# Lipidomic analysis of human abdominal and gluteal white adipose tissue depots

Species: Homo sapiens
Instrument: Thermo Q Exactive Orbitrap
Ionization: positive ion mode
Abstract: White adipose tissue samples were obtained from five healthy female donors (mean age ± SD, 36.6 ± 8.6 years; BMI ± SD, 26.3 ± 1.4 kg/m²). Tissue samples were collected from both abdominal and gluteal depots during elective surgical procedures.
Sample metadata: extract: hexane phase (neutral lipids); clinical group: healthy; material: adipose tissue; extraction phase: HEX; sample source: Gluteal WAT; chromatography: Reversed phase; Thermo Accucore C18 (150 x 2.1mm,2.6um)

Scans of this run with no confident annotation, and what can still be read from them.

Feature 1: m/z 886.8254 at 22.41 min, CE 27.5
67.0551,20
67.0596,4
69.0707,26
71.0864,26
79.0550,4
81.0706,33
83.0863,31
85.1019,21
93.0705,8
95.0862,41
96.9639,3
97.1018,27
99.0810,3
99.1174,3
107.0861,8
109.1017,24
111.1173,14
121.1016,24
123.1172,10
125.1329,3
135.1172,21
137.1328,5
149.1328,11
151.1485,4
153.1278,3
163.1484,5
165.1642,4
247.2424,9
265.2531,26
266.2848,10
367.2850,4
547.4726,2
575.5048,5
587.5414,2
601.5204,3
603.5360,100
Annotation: Best ion formula, uncertain: C57H108NO5+.
Peak assignments: 603.5360 C39H71O4+; 575.5048 C37H67O4+; 367.2850 C22H39O4+; 266.2848 C18H36N+; 265.2531 C18H33O+; 247.2424 C18H31+; 165.1642 C12H21+; 163.1484 C12H19+; 151.1485 C11H19+; 137.1328 C10H17+; 111.1173 C8H15+; 109.1017 C8H13+; 107.0861 C8H11+; 97.1018 C7H13+; 95.0862 C7H11+; 93.0705 C7H9+; 85.1019 C6H13+; 83.0863 C6H11+; 81.0706 C6H9+; 71.0864 C5H11+; 69.0707 C5H9+; 67.0551 C5H7+

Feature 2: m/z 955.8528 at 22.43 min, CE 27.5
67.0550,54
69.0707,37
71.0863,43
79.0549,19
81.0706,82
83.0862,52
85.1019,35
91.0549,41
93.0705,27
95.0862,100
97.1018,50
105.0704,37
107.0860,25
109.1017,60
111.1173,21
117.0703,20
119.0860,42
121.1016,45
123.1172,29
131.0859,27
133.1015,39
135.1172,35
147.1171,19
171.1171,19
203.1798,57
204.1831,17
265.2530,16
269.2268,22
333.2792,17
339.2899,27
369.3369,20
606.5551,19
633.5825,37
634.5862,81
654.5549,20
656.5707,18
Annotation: Best ion formula, uncertain: C61H112NO6+.

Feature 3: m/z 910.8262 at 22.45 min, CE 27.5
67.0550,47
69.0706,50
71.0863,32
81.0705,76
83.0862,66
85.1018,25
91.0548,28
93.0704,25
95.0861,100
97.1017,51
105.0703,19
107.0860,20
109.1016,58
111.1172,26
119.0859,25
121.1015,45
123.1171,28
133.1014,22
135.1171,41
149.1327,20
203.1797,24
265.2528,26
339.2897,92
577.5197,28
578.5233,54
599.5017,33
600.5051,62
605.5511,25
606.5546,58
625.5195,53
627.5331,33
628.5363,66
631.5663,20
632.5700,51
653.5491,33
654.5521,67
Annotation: Best ion formula, uncertain: C59H108NO5+. Another ion of the same compound would help confirm this. (p = 0.81) The spectrum may be mixed.
Peak assignments: 203.1797 C15H23+; 133.1014 C10H13+; 119.0859 C9H11+; 111.1172 C8H15+; 109.1016 C8H13+; 107.0860 C8H11+; 105.0703 C8H9+; 97.1017 C7H13+; 95.0861 C7H11+; 93.0704 C7H9+; 91.0548 C7H7+; 85.1018 C6H13+; 83.0862 C6H11+; 81.0705 C6H9+; 71.0863 C5H11+; 69.0706 C5H9+; 67.0550 C5H7+

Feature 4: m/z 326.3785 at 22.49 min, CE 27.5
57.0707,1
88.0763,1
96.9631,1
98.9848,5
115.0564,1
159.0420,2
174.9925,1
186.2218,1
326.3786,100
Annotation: Best ion formula, uncertain: C22H48N+.

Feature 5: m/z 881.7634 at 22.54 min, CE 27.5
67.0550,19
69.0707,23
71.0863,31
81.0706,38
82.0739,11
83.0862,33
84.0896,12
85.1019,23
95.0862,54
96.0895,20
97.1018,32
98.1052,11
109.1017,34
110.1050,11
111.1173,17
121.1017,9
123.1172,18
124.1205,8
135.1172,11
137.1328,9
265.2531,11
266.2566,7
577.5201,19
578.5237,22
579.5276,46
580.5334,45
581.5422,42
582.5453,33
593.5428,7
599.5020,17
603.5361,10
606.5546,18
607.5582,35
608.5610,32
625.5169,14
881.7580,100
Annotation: Small ions: 137.1328 C10H17+, 111.1173 C8H15+, 109.1017 C8H13+, 97.1018 C7H13+, 95.0862 C7H11+, 85.1019 C6H13+, 83.0862 C6H11+, 81.0706 C6H9+, 71.0863 C5H11+, 69.0707 C5H9+, 67.0550 C5H7+. The spectrum may be mixed.

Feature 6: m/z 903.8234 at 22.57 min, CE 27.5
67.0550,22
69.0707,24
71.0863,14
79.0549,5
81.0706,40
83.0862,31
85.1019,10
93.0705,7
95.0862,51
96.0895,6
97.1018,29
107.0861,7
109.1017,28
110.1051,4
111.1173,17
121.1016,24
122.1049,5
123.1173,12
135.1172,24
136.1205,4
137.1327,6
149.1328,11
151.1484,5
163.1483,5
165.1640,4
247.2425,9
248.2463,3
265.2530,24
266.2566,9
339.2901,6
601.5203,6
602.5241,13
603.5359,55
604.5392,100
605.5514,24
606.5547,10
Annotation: Composition C57H108NO6+; not identified further. Class: Glycerolipids. What was isolated is the M+1 isotope of that ion. (p = 0.96)

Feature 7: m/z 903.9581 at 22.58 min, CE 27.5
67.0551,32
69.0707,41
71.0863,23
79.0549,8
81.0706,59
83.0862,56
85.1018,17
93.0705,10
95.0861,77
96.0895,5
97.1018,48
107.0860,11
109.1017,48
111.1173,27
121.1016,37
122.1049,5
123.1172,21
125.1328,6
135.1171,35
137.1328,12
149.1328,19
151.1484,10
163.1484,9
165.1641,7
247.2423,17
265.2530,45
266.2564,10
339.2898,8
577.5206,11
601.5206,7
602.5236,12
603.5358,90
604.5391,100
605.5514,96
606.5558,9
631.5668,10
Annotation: Small ions: 165.1641 C12H21+, 163.1484 C12H19+, 151.1484 C11H19+, 137.1328 C10H17+, 125.1328 C9H17+, 111.1173 C8H15+, 109.1017 C8H13+, 107.0860 C8H11+, 97.1018 C7H13+, 95.0861 C7H11+, 93.0705 C7H9+, 85.1018 C6H13+, 83.0862 C6H11+, 81.0706 C6H9+, 79.0549 C6H7+, 71.0863 C5H11+, 69.0707 C5H9+, 67.0551 C5H7+. The spectrum may be mixed.

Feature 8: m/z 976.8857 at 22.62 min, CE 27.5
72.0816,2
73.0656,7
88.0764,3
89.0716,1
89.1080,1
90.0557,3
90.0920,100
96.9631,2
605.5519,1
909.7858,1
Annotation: Small ions: 90.0920 C4H12NO+, 73.0656 C4H9O+.

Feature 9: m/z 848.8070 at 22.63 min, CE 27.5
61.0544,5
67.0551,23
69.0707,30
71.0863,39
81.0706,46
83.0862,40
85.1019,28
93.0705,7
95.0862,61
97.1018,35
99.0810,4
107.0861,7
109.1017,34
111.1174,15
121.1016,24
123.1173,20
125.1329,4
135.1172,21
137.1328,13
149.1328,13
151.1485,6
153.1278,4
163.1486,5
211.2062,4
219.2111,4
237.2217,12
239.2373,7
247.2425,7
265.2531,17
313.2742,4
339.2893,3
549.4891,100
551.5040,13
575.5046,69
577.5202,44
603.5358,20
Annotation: Best ion formula, uncertain: C54H106NO5+. The spectrum may be mixed.
Peak assignments: 577.5202 C37H69O4+; 549.4891 C35H65O4+; 265.2531 C18H33O+; 247.2425 C18H31+; 239.2373 C16H31O+; 237.2217 C16H29O+; 163.1486 C12H19+; 151.1485 C11H19+; 137.1328 C10H17+; 125.1329 C9H17+; 111.1174 C8H15+; 109.1017 C8H13+; 107.0861 C8H11+; 99.0810 C6H11O+; 97.1018 C7H13+; 95.0862 C7H11+; 93.0705 C7H9+; 85.1019 C6H13+; 83.0862 C6H11+; 81.0706 C6H9+; 71.0863 C5H11+; 69.0707 C5H9+; 67.0551 C5H7+

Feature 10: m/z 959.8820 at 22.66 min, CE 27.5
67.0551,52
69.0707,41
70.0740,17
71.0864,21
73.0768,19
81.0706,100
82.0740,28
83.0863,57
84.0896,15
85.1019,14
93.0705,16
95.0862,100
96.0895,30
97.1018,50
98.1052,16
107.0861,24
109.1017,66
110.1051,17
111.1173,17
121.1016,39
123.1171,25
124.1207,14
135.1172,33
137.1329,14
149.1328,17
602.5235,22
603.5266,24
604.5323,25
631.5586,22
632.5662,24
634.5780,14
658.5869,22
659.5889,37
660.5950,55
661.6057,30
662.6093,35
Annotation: Small ions: 137.1329 C10H17+, 111.1173 C8H15+, 109.1017 C8H13+, 107.0861 C8H11+, 97.1018 C7H13+, 95.0862 C7H11+, 93.0705 C7H9+, 85.1019 C6H13+, 83.0863 C6H11+, 81.0706 C6H9+, 73.0768 C3H9N2+, 69.0707 C5H9+.

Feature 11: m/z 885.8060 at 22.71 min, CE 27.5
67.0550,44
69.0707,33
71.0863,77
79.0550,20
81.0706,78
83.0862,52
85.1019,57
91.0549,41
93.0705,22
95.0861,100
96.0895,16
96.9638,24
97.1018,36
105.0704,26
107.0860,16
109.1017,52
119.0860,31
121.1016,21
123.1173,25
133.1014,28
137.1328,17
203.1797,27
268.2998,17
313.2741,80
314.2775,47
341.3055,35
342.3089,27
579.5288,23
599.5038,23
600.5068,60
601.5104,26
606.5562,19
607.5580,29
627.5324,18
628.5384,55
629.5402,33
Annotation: Small ions: 137.1328 C10H17+, 133.1014 C10H13+, 119.0860 C9H11+, 109.1017 C8H13+, 107.0860 C8H11+, 105.0704 C8H9+, 97.1018 C7H13+, 95.0861 C7H11+, 93.0705 C7H9+, 91.0549 C7H7+, 85.1019 C6H13+, 83.0862 C6H11+, 81.0706 C6H9+, 79.0550 C6H7+, 71.0863 C5H11+, 69.0707 C5H9+, 67.0550 C5H7+. Possible markers: 91.0549 (benzyl or tropylium).

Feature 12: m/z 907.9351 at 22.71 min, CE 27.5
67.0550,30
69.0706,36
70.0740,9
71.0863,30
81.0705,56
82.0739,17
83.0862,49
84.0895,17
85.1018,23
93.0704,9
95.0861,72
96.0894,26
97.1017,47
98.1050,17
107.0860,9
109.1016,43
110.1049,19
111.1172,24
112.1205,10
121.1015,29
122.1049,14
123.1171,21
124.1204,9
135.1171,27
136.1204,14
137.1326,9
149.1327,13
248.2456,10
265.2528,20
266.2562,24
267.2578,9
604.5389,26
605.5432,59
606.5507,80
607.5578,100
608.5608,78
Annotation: Small ions: 137.1326 C10H17+, 111.1172 C8H15+, 109.1016 C8H13+, 107.0860 C8H11+, 97.1017 C7H13+, 95.0861 C7H11+, 93.0704 C7H9+, 85.1018 C6H13+, 83.0862 C6H11+, 81.0705 C6H9+, 71.0863 C5H11+, 69.0706 C5H9+, 67.0550 C5H7+. The spectrum may be mixed.

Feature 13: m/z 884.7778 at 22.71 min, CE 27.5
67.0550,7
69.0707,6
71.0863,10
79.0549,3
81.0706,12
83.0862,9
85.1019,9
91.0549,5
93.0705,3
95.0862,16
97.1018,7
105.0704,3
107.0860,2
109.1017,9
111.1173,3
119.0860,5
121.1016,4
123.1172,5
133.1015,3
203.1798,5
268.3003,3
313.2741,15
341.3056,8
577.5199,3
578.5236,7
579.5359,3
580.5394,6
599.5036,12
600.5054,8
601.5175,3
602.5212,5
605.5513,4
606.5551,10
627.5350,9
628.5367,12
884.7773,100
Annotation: Best ion formula, uncertain: C55H104NaO6+. The spectrum may be mixed.

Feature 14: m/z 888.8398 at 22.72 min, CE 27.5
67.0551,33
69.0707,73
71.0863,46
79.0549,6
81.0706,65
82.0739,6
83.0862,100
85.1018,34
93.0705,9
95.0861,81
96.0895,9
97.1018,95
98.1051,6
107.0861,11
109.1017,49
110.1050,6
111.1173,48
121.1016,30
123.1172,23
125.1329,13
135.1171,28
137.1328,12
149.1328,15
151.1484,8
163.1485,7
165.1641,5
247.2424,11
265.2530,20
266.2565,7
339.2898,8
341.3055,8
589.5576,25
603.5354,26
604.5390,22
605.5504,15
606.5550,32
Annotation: Best ion formula, uncertain: C57H110NO5+. The spectrum may be mixed.
Peak assignments: 589.5576 C39H73O3+; 265.2530 C18H33O+; 247.2424 C18H31+; 165.1641 C12H21+; 163.1485 C12H19+; 151.1484 C11H19+; 137.1328 C10H17+; 125.1329 C9H17+; 111.1173 C8H15+; 109.1017 C8H13+; 107.0861 C8H11+; 97.1018 C7H13+; 95.0861 C7H11+; 93.0705 C7H9+; 85.1018 C6H13+; 83.0862 C6H11+; 81.0706 C6H9+; 79.0549 C6H7+; 71.0863 C5H11+; 69.0707 C5H9+; 67.0551 C5H7+

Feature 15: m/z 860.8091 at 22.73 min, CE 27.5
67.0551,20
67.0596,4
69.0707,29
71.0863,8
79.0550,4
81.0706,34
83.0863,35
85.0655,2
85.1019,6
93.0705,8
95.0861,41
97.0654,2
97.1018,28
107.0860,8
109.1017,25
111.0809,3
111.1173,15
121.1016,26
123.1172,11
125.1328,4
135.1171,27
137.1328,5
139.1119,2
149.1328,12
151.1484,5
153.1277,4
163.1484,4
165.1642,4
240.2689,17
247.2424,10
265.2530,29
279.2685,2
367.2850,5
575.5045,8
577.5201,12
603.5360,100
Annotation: C55H106NO5+; most likely C55H102O5 as [M+NH4]+. No structure assigned. (p = 0.82).
Peak assignments: 603.5360 C39H71O4+; 577.5201 C37H69O4+; 575.5045 C37H67O4+; 367.2850 C22H39O4+; 265.2530 C18H33O+; 247.2424 C18H31+; 240.2689 C16H34N+; 165.1642 C12H21+; 163.1484 C12H19+; 153.1277 C10H17O+; 151.1484 C11H19+; 137.1328 C10H17+; 111.1173 C8H15+; 109.1017 C8H13+; 107.0860 C8H11+; 97.1018 C7H13+; 95.0861 C7H11+; 93.0705 C7H9+; 85.1019 C6H13+; 83.0863 C6H11+; 81.0706 C6H9+; 79.0550 C6H7+; 71.0863 C5H11+; 69.0707 C5H9+; 67.0551 C5H7+

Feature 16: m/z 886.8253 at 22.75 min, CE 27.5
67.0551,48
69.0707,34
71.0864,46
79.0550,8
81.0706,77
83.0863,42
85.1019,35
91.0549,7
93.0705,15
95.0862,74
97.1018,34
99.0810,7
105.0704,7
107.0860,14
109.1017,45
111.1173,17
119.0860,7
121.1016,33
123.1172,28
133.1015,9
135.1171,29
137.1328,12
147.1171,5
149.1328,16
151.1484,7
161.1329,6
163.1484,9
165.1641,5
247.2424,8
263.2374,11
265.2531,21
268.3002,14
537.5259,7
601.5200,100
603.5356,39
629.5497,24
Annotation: C57H108NO5+; most likely C57H104O5 as [M+NH4]+. No structure assigned. (p = 0.74).
Peak assignments: 601.5200 C39H69O4+; 537.5259 C35H69O3+; 268.3002 C18H38N+; 265.2531 C18H33O+; 263.2374 C18H31O+; 247.2424 C18H31+; 165.1641 C12H21+; 163.1484 C12H19+; 161.1329 C12H17+; 151.1484 C11H19+; 147.1171 C11H15+; 137.1328 C10H17+; 133.1015 C10H13+; 119.0860 C9H11+; 111.1173 C8H15+; 109.1017 C8H13+; 107.0860 C8H11+; 105.0704 C8H9+; 99.0810 C6H11O+; 97.1018 C7H13+; 95.0862 C7H11+; 93.0705 C7H9+; 91.0549 C7H7+; 85.1019 C6H13+; 83.0863 C6H11+; 81.0706 C6H9+; 79.0550 C6H7+; 71.0864 C5H11+; 69.0707 C5H9+; 67.0551 C5H7+
